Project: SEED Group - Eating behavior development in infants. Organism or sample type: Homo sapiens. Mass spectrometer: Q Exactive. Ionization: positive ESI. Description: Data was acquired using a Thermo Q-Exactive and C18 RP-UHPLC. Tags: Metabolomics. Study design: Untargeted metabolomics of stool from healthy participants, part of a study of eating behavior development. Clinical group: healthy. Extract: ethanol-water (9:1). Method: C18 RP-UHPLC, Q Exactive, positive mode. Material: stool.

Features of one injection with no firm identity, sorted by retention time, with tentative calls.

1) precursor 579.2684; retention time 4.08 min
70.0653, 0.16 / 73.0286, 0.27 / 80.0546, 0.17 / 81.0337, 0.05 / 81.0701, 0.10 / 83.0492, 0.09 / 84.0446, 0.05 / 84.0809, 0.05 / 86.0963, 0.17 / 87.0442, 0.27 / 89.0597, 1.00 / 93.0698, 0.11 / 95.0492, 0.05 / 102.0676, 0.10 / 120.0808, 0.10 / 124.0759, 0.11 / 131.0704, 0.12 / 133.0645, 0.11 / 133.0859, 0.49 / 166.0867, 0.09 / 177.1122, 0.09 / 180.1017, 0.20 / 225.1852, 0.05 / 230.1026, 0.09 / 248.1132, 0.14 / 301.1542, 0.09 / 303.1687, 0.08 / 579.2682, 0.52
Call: Likely formula C30H40N2O8 ([M+Na]+, ion C30H40N2NaO8+). Class: Cinnamic acids and derivatives. Another ion of the same compound would help confirm this.
Fragment ions: m/z 579.2682 C30H40N2NaO8+ precursor; m/z 301.1542 C17H21N2O3+; m/z 248.1132 C10H18NO6+; m/z 230.1026 C10H16NO5+; m/z 225.1852 C14H25O2+; m/z 180.1017 C10H14NO2+; m/z 166.0867 C9H12NO2+; m/z 133.0645 C9H9O+; m/z 131.0704 C6H11O3+; m/z 124.0759 C7H10NO+; m/z 120.0808 C8H10N+; m/z 95.0492 C6H7O+; m/z 93.0698 C7H9+; m/z 87.0442 C4H7O2+; m/z 86.0963 C5H12N+; m/z 84.0809 C5H10N+; m/z 84.0446 C4H6NO+; m/z 83.0492 C5H7O+; m/z 81.0701 C6H9+; m/z 81.0337 C5H5O+; m/z 73.0286 C3H5O2+; m/z 70.0653 C4H8N+

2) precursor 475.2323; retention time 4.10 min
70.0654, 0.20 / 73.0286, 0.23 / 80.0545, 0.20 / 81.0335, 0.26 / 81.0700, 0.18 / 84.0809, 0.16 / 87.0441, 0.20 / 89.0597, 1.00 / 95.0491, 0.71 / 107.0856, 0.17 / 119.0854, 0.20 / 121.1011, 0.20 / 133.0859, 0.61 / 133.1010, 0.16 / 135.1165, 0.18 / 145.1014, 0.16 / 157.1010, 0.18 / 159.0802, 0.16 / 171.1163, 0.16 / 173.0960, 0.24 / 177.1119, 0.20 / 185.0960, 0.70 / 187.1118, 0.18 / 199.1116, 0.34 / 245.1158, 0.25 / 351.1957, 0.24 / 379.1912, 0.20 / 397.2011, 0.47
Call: Small ions: 171.1163 C13H15+, 157.1010 C12H13+, 145.1014 C11H13+, 135.1165 C10H15+, 121.1011 C9H13+, 119.0854 C9H11+, 107.0856 C8H11+, 89.0597 C4H9O2+, 87.0441 C4H7O2+, 84.0809 C5H10N+, 81.0700 C6H9+, 81.0335 C5H5O+, 73.0286 C3H5O2+, 70.0654 C4H8N+.

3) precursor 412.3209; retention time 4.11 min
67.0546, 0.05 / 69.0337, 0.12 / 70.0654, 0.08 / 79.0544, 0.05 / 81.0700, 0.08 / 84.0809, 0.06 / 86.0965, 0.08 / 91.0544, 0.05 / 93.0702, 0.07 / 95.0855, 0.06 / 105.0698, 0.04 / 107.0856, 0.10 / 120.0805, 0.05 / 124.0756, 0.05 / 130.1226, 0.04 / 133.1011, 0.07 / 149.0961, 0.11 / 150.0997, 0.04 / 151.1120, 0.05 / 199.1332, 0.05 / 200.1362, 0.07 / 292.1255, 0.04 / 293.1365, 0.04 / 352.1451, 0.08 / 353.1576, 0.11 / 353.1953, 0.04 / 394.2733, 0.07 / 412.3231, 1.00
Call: Best ion formula, uncertain: C27H42NO2+.
Fragment ions: m/z 412.3231 C27H42NO2+ precursor; m/z 151.1120 C10H15O+; m/z 149.0961 C10H13O+; m/z 130.1226 C7H16NO+; m/z 124.0756 C7H10NO+; m/z 120.0805 C8H10N+; m/z 107.0856 C8H11+; m/z 105.0698 C8H9+; m/z 95.0855 C7H11+; m/z 93.0702 C7H9+; m/z 91.0544 C7H7+; m/z 86.0965 C5H12N+; m/z 84.0809 C5H10N+; m/z 81.0700 C6H9+; m/z 79.0544 C6H7+; m/z 70.0654 C4H8N+; m/z 69.0337 C4H5O+; m/z 67.0546 C5H7+
Structure candidates for C27H41NO2 [M+H]+, most likely first: Cyclopamine, CC1=C2CC3C(CC=C4CC(O)CCC43C)C2CCC12OC1CC(C)CNC1C2C 0.30; something else 0.70

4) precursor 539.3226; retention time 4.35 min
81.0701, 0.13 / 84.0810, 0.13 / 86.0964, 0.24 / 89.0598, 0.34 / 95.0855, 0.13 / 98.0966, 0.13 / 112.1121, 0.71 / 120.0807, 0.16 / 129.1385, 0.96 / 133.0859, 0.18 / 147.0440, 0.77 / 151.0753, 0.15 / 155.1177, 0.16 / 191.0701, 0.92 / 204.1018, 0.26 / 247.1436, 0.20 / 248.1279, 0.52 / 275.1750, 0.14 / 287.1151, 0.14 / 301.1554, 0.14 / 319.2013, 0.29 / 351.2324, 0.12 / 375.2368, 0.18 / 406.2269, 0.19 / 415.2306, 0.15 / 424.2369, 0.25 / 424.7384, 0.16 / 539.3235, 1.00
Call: Likely formula C30H42N4O5 ([M+H]+, ion C30H43N4O5+).
Fragment ions: m/z 539.3235 C30H43N4O5+ precursor; m/z 424.2369 C28H30N3O+; m/z 406.2269 C28H28N3+; m/z 375.2368 C20H31N4O3+; m/z 351.2324 C24H31O2+; m/z 319.2013 C18H27N2O3+; m/z 301.1554 C17H21N2O3+; m/z 275.1750 C16H23N2O2+; m/z 248.1279 C14H18NO3+; m/z 247.1436 C14H19N2O2+; m/z 204.1018 C12H14NO2+; m/z 191.0701 C11H11O3+; m/z 155.1177 C8H15N2O+; m/z 151.0753 C9H11O2+; m/z 147.0440 C9H7O2+; m/z 129.1385 C7H17N2+; m/z 120.0807 C8H10N+; m/z 112.1121 C7H14N+; m/z 98.0966 C6H12N+; m/z 95.0855 C7H11+; m/z 86.0964 C5H12N+; m/z 84.0810 C5H10N+; m/z 81.0701 C6H9+
Structure candidates for C30H42N4O5 [M+H]+, most likely first: COc1ccc(C=CC(=O)N2CCCCNCCCNC(c3ccc(O)cc3)CC(=O)NCCC2)cc1OC (in silico) 0.11; something else 0.89

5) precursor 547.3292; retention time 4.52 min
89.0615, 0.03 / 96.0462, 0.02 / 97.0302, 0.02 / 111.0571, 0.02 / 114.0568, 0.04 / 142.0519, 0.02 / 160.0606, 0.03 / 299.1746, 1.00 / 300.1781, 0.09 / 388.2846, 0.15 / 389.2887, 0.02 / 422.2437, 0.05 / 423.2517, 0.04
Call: Best ion formula, uncertain: C32H43N4O4+. A better scan would help confirm this.
Fragment ions: m/z 423.2517 C27H35O4+; m/z 422.2437 C25H32N3O3+; m/z 388.2846 C24H38NO3+; m/z 299.1746 C18H23N2O2+

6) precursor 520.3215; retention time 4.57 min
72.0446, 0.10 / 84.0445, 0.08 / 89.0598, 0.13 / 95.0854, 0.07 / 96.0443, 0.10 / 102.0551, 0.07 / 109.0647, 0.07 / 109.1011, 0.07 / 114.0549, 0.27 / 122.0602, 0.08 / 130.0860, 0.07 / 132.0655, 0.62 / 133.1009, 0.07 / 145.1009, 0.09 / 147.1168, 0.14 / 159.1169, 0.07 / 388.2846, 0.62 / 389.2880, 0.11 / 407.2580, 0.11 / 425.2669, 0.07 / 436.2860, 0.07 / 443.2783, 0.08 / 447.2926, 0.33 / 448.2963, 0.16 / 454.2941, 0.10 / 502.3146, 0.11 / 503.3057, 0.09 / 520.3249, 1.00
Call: Small ions: 159.1169 C12H15+, 147.1168 C11H15+, 145.1009 C11H13+, 132.0655 C5H10NO3+, 122.0602 C7H8NO+, 114.0549 C5H8NO2+, 109.1011 C8H13+, 102.0551 C4H8NO2+, 95.0854 C7H11+, 89.0598 C4H9O2+, 84.0445 C4H6NO+, 72.0446 C3H6NO+.

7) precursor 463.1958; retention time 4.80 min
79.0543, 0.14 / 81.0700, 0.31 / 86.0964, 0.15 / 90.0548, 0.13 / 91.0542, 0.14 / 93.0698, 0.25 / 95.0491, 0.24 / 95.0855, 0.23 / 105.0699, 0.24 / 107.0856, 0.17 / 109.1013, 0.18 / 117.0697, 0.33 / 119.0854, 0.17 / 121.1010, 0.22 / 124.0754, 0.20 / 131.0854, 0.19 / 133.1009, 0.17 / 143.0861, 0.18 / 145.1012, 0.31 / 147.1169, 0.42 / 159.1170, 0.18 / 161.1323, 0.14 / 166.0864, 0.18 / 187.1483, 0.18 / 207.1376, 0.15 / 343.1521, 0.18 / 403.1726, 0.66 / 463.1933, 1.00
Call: Small ions: 161.1323 C12H17+, 159.1170 C12H15+, 147.1169 C11H15+, 145.1012 C11H13+, 143.0861 C11H11+, 131.0854 C10H11+, 121.1010 C9H13+, 119.0854 C9H11+, 117.0697 C9H9+, 109.1013 C8H13+, 107.0856 C8H11+, 105.0699 C8H9+, 95.0855 C7H11+, 93.0698 C7H9+, 91.0542 C7H7+, 90.0548 C3H8NO2+, 86.0964 C5H12N+, 81.0700 C6H9+, 79.0543 C6H7+.

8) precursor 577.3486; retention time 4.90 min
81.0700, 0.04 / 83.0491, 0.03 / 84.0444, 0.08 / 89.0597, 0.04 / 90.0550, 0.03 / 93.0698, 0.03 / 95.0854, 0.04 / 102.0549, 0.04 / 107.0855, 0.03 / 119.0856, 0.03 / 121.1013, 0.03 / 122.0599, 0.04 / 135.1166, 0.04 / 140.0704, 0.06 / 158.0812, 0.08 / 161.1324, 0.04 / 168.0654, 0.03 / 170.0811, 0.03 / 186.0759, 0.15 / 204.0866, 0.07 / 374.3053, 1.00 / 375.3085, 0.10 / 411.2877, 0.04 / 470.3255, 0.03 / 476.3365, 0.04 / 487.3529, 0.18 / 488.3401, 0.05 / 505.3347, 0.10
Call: Tentative formulas, best first: C31H49N2O8+ (91% of fragment height). Small ions: 158.0812 C7H12NO3+, 84.0444 C4H6NO+.

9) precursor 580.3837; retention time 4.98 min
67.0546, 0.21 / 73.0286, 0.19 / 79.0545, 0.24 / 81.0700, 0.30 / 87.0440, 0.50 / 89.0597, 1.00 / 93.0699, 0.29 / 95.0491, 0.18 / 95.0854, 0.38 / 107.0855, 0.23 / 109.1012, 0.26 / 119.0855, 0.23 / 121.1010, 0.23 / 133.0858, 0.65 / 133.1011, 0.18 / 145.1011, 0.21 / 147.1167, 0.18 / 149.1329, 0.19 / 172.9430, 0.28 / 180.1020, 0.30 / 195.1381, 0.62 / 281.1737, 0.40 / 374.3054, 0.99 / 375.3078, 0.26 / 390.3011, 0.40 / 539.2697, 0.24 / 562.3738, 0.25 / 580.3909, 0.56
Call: Tentative formulas, best first: C32H54NO8+ (88% of fragment height). Under C32H54NO8+: fragment formulas: 562.3738 C32H52NO7+, 390.3011 C24H40NO3+, 374.3054 C24H40NO2+, 281.1737 C16H25O4+, 195.1381 C12H19O2+, 180.1020 C10H14NO2+, 149.1329 C11H17+, 147.1167 C11H15+, 145.1011 C11H13+, 121.1010 C9H13+, 119.0855 C9H11+, 109.1012 C8H13+, 107.0855 C8H11+, 95.0854 C7H11+, 95.0491 C6H7O+, 93.0699 C7H9+, 87.0440 C4H7O2+, 81.0700 C6H9+, 79.0545 C6H7+, 73.0286 C3H5O2+, 67.0546 C5H7+. Neutral losses: H2O to 562.3738.

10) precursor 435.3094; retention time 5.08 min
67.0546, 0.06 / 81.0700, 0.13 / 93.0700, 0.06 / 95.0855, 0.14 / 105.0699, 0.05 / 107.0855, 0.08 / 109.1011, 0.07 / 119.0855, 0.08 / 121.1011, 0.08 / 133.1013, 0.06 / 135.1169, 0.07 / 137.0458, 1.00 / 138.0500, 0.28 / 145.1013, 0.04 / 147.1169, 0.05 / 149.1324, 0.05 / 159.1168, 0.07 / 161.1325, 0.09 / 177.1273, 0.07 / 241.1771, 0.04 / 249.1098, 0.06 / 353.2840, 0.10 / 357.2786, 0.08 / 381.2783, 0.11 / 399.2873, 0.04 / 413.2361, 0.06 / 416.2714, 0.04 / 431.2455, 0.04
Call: The ion is C26H43O5+. A better scan would help confirm this.

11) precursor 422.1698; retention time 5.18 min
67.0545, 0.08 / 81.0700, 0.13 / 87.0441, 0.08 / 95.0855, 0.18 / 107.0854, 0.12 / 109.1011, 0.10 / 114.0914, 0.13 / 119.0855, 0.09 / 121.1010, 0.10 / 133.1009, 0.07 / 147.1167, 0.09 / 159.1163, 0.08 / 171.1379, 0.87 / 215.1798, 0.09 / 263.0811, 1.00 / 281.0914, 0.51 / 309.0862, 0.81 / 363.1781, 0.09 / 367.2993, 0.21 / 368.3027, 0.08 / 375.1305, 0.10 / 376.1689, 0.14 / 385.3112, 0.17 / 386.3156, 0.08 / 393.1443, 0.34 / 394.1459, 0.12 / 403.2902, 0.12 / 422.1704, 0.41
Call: Likely formula C23H23N3O5 ([M+H]+, ion C23H24N3O5+).
Fragment ions: m/z 422.1704 C23H24N3O5+ precursor; m/z 393.1443 C22H21N2O5+ (loss of CH3N); m/z 309.0862 C17H13N2O4+; m/z 281.0914 C16H13N2O3+; m/z 263.0811 C16H11N2O2+; m/z 159.1163 C12H15+; m/z 147.1167 C11H15+; m/z 121.1010 C9H13+; m/z 119.0855 C9H11+; m/z 114.0914 C6H12NO+; m/z 109.1011 C8H13+; m/z 107.0854 C8H11+; m/z 95.0855 C7H11+; m/z 87.0441 C4H7O2+; m/z 81.0700 C6H9+; m/z 67.0545 C5H7+

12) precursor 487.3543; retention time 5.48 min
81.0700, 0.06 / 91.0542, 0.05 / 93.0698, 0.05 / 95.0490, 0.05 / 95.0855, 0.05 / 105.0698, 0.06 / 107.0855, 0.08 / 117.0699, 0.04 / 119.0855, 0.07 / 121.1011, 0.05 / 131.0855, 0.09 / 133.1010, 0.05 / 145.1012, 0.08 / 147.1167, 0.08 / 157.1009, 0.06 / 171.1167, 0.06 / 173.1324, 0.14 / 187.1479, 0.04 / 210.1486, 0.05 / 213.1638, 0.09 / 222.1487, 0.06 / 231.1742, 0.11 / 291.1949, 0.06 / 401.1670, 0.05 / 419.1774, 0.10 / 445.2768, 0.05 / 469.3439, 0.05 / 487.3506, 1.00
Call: Neutral losses: H2O to 469.3439. Small ions: 173.1324 C13H17+, 171.1167 C13H15+, 157.1009 C12H13+, 147.1167 C11H15+, 145.1012 C11H13+, 131.0855 C10H11+, 121.1011 C9H13+, 119.0855 C9H11+, 117.0699 C9H9+, 107.0855 C8H11+, 105.0698 C8H9+, 95.0855 C7H11+, 93.0698 C7H9+, 91.0542 C7H7+, 81.0700 C6H9+.

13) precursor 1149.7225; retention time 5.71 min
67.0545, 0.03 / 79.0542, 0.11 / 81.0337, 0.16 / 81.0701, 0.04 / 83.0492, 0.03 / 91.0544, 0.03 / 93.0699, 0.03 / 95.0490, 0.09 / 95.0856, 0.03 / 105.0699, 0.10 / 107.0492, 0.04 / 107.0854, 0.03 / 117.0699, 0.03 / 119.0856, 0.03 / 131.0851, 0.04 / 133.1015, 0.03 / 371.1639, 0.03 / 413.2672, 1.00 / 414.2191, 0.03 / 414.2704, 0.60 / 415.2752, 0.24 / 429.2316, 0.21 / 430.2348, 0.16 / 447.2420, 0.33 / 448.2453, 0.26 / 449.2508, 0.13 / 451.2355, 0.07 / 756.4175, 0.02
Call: Small ions: 105.0699 C8H9+, 81.0337 C5H5O+, 79.0542 C6H7+.

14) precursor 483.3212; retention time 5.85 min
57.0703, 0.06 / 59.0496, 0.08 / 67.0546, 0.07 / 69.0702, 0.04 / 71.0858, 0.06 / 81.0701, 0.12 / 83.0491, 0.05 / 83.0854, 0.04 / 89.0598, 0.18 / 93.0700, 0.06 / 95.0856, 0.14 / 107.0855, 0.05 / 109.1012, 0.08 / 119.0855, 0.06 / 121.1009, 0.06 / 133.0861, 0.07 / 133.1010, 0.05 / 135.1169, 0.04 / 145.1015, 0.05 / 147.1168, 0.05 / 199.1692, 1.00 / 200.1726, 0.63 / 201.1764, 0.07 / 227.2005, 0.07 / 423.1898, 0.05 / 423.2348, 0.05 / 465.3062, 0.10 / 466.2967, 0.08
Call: Small ions: 145.1015 C11H13+, 121.1009 C9H13+, 119.0855 C9H11+, 109.1012 C8H13+, 107.0855 C8H11+, 95.0856 C7H11+, 93.0700 C7H9+, 89.0598 C4H9O2+, 81.0701 C6H9+, 71.0858 C5H11+, 67.0546 C5H7+, 59.0496 C3H7O+, 57.0703 C4H9+.

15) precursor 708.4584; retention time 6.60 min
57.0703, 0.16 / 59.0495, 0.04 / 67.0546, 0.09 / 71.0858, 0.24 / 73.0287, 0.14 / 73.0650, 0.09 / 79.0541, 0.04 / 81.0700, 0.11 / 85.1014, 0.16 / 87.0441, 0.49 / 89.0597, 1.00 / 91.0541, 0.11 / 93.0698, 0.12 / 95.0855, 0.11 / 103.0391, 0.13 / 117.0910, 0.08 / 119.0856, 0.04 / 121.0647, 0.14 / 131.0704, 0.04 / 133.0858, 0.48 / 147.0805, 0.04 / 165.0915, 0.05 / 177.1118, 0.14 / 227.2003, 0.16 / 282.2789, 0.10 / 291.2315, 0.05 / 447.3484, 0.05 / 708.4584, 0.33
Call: Tentative formulas, best first: C39H67NO8P+ (100% of fragment height). Small ions: 103.0391 C4H7O3+, 95.0855 C7H11+, 93.0698 C7H9+, 91.0541 C7H7+, 89.0597 C4H9O2+, 87.0441 C4H7O2+, 85.1014 C6H13+, 81.0700 C6H9+, 73.0650 C4H9O+, 73.0287 C3H5O2+, 71.0858 C5H11+, 67.0546 C5H7+, 57.0703 C4H9+.

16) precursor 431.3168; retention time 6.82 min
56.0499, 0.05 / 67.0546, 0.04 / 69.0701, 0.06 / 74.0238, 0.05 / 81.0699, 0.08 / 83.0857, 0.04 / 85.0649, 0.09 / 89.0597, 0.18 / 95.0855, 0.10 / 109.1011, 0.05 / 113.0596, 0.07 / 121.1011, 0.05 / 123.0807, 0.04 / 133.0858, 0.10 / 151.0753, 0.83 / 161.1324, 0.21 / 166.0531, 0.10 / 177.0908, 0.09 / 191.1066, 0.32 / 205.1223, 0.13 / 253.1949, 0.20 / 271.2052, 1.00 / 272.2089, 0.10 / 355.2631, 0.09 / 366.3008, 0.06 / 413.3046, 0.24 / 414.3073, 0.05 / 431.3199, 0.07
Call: Best ion formula, uncertain: C27H43O4+. A better scan would help confirm this.
Fragment ions: m/z 431.3199 C27H43O4+ precursor; m/z 413.3046 C27H41O3+ (loss of H2O); m/z 355.2631 C24H35O2+ (loss of C3H8O2); m/z 271.2052 C19H27O+; m/z 253.1949 C19H25+; m/z 205.1223 C13H17O2+; m/z 191.1066 C12H15O2+; m/z 177.0908 C11H13O2+; m/z 161.1324 C12H17+; m/z 151.0753 C9H11O2+; m/z 123.0807 C8H11O+; m/z 121.1011 C9H13+; m/z 113.0596 C6H9O2+; m/z 109.1011 C8H13+; m/z 95.0855 C7H11+; m/z 85.0649 C5H9O+; m/z 83.0857 C6H11+; m/z 81.0699 C6H9+; m/z 69.0701 C5H9+; m/z 67.0546 C5H7+

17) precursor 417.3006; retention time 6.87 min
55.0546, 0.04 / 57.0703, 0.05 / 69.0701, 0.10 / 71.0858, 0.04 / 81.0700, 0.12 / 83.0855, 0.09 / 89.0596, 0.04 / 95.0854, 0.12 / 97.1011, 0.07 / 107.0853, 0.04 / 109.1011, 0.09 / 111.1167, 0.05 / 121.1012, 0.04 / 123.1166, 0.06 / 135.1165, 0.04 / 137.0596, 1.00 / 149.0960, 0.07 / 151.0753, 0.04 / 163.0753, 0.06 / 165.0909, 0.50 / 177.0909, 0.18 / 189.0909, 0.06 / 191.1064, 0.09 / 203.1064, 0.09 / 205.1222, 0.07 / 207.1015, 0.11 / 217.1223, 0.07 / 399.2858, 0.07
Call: Best ion formula, uncertain: C26H41O4+.
Fragment ions: m/z 217.1223 C14H17O2+; m/z 207.1015 C12H15O3+; m/z 205.1222 C13H17O2+; m/z 203.1064 C13H15O2+; m/z 191.1064 C12H15O2+; m/z 189.0909 C12H13O2+; m/z 177.0909 C11H13O2+; m/z 165.0909 C10H13O2+; m/z 163.0753 C10H11O2+; m/z 149.0960 C10H13O+; m/z 137.0596 C8H9O2+; m/z 135.1165 C10H15+; m/z 123.1166 C9H15+; m/z 111.1167 C8H15+; m/z 109.1011 C8H13+; m/z 107.0853 C8H11+; m/z 97.1011 C7H13+; m/z 95.0854 C7H11+; m/z 83.0855 C6H11+; m/z 81.0700 C6H9+; m/z 69.0701 C5H9+; m/z 57.0703 C4H9+

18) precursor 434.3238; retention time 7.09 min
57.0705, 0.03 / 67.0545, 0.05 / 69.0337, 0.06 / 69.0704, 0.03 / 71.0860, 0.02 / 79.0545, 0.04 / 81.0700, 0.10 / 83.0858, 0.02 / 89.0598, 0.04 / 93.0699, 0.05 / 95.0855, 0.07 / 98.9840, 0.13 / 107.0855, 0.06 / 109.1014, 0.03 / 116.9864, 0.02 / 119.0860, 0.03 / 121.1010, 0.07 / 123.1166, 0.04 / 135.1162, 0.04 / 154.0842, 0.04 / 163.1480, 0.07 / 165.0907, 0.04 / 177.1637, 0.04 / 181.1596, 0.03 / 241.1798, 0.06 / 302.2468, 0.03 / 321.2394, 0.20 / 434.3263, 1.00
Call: Likely formula C24H45NO4 ([M+Na]+, ion C24H45NNaO4+). Class: Carboxylic acids and derivatives. Another ion of the same compound would help confirm this.
Fragment ions: m/z 434.3263 C24H45NNaO4+ precursor; m/z 321.2394 C18H34NaO3+; m/z 302.2468 C18H33NNaO+; m/z 241.1798 C14H25O3+; m/z 181.1596 C12H21O+; m/z 177.1637 C13H21+; m/z 165.0907 C10H13O2+; m/z 163.1480 C12H19+; m/z 154.0842 C6H13NNaO2+; m/z 135.1162 C10H15+; m/z 123.1166 C9H15+; m/z 121.1010 C9H13+; m/z 119.0860 C9H11+; m/z 109.1014 C8H13+; m/z 107.0855 C8H11+; m/z 95.0855 C7H11+; m/z 93.0699 C7H9+; m/z 83.0858 C6H11+; m/z 81.0700 C6H9+; m/z 79.0545 C6H7+; m/z 71.0860 C5H11+; m/z 69.0704 C5H9+; m/z 69.0337 C4H5O+; m/z 67.0545 C5H7+; m/z 57.0705 C4H9+

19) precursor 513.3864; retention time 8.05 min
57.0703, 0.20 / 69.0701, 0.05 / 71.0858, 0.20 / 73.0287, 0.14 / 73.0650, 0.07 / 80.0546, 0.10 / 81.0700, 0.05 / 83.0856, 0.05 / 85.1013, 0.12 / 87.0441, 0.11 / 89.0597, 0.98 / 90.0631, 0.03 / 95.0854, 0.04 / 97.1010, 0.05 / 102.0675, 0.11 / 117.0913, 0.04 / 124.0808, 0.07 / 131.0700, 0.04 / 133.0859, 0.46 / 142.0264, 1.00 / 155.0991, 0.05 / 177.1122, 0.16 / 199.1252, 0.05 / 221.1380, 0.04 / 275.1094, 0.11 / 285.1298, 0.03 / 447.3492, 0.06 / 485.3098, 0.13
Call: Small ions: 97.1010 C7H13+, 89.0597 C4H9O2+, 87.0441 C4H7O2+, 85.1013 C6H13+, 81.0700 C6H9+, 73.0650 C4H9O+, 73.0287 C3H5O2+, 71.0858 C5H11+, 57.0703 C4H9+.
